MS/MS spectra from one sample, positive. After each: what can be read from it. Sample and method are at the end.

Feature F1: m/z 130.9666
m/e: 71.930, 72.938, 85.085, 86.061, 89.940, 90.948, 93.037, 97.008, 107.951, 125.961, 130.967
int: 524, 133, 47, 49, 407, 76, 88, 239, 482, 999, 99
Reads as inorganic or metal-containing ion. Estimated probability 0.80. RT 18.0 min.

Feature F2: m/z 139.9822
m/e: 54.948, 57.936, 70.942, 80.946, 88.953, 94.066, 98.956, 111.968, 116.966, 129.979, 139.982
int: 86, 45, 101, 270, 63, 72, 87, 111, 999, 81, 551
Reads as inorganic or metal-containing ion. Estimated probability 0.80. RT 17.9 min.

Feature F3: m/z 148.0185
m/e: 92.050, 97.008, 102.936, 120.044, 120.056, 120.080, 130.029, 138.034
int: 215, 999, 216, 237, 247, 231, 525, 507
Not annotated. RT 17.9 min.

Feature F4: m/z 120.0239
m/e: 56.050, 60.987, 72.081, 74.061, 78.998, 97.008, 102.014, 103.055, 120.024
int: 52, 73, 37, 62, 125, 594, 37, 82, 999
Unassigned. RT 17.9 min.

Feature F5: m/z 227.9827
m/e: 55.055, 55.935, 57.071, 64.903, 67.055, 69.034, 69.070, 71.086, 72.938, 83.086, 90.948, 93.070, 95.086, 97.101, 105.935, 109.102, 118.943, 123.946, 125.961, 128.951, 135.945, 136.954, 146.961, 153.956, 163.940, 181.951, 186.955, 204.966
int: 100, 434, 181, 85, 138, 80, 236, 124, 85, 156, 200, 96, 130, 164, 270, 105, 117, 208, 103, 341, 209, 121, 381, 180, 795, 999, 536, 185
Reads as inorganic or metal-containing ion. Estimated probability 0.80. RT 17.9 min.

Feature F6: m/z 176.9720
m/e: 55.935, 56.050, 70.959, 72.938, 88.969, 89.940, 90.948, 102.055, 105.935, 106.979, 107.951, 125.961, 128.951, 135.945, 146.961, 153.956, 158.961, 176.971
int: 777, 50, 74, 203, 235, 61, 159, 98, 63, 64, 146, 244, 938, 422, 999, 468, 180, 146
Reads as inorganic or metal-containing ion. Estimated probability 0.80. RT 18.0 min.

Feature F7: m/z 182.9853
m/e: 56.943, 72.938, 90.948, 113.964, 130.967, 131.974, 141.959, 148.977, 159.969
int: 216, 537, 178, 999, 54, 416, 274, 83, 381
Reads as inorganic or metal-containing ion. Estimated probability 0.80. RT 18.0 min.

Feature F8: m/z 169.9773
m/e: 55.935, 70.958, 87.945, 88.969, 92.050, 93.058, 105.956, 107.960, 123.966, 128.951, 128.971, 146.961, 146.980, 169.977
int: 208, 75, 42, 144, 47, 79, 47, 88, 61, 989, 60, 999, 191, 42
Reads as inorganic or metal-containing ion. Estimated probability 0.80. RT 18.0 min.

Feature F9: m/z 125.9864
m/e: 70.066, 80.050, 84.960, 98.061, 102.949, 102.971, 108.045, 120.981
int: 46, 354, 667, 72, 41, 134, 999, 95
Probably not a sample metabolite as such: calcium adduct ion, CaC3H4NO2+. Estimated probability 0.65. RT 17.9 min.

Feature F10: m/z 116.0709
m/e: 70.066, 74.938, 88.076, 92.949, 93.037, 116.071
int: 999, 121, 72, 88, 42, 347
Likely Proline, O=C(O)C1CCCN1 (C5H9NO2, [M+H]+). Class: Carboxylic acids and derivatives. Estimated probability 0.78. RT 18.0 min.
Peak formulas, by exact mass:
70.066 C4H8N+ pyrrolinium (proline/pyrrolidine immonium)
88.076 C4H10NO+ loss of CO
116.071 C5H10NO2+ precursor
Structure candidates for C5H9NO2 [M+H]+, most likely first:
Proline, O=C(O)C1CCCN1 (78%)
2-(prop-1-enylamino)acetic acid, CC=CNCC(=O)O (3%)
none of these (19%)

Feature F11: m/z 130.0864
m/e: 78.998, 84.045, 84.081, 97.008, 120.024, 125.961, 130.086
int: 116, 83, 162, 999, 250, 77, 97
Ion formula probably C6H12NO2+. This spectrum alone may not be enough to confirm it. Much of the strong signal is not assigned to this ion. RT 17.9 min.

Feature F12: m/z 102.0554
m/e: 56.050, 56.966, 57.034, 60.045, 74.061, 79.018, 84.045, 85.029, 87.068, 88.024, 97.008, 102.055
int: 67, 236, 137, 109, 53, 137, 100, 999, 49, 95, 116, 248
Ion C4H8NO2+, likely [M+H]+ of C4H7NO2; structure open. Estimated probability 0.75. RT 17.9 min.
Peak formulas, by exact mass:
56.050 C3H6N+ loss of CH2O2
57.034 C3H5O+ loss of CH3NO
60.045 C2H6NO+ loss of C2H2O
74.061 C3H8NO+ loss of CO
84.045 C4H6NO+ loss of H2O
85.029 C4H5O2+ loss of NH3
102.055 C4H8NO2+ precursor
Structure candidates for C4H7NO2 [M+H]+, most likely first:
Acetoacetamide, CC(=O)CC(N)=O (17%)
none of these (83%)

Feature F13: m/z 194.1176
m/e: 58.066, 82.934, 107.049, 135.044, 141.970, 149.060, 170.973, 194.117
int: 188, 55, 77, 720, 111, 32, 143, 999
Ion C11H16NO2+, likely [M+H]+ of C11H15NO2; structure open. A better scan would help confirm this. Estimated probability 0.72. RT 17.9 min.
Peak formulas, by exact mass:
58.066 C3H8N+
107.049 C7H7O+ loss of C4H9NO
135.044 C8H7O2+ loss of C3H9N
149.060 C9H9O2+ loss of C2H7N
194.117 C11H16NO2+ precursor

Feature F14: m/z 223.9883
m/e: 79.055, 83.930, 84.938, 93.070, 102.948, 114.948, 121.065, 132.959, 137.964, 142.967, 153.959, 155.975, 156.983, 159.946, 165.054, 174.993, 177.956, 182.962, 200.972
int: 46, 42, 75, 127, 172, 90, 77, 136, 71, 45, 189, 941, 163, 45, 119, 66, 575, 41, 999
Reads as inorganic or metal-containing ion. Estimated probability 0.80. RT 17.9 min.

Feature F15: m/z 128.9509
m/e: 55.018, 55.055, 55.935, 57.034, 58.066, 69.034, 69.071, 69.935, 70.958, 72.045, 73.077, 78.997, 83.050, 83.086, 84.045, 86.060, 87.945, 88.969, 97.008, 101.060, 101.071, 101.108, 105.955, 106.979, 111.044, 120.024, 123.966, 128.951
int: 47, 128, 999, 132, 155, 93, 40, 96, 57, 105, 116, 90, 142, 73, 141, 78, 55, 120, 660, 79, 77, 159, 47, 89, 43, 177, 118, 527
Ion formula probably C2H3Cl2O2+. This spectrum alone may not be enough to confirm it. RT 17.9 min.

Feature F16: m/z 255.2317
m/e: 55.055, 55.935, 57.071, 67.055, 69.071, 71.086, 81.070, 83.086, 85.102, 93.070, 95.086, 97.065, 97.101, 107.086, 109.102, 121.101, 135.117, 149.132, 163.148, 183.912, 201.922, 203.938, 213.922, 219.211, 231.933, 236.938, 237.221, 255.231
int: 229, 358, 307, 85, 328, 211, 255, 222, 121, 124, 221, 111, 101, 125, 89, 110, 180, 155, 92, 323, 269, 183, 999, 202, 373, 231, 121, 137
Ion formula C16H31O2+; adduct and structure open. Estimated probability 0.99. RT 18.0 min.
Peak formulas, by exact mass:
55.055 C4H7+
57.071 C4H9+
67.055 C5H7+
69.071 C5H9+
71.086 C5H11+
81.070 C6H9+
83.086 C6H11+
85.102 C6H13+
93.070 C7H9+
95.086 C7H11+
97.065 C6H9O+
97.101 C7H13+
107.086 C8H11+
109.102 C8H13+
121.101 C9H13+
135.117 C10H15+
219.211 C16H27+ loss of 2 H2O
237.221 C16H29O+ loss of H2O
255.231 C16H31O2+ precursor

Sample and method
Sample origin: Homo sapiens
Study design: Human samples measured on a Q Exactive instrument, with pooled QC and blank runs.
Run details: method: Q Exactive
Title: data grenoble-08-06-2020-blabla
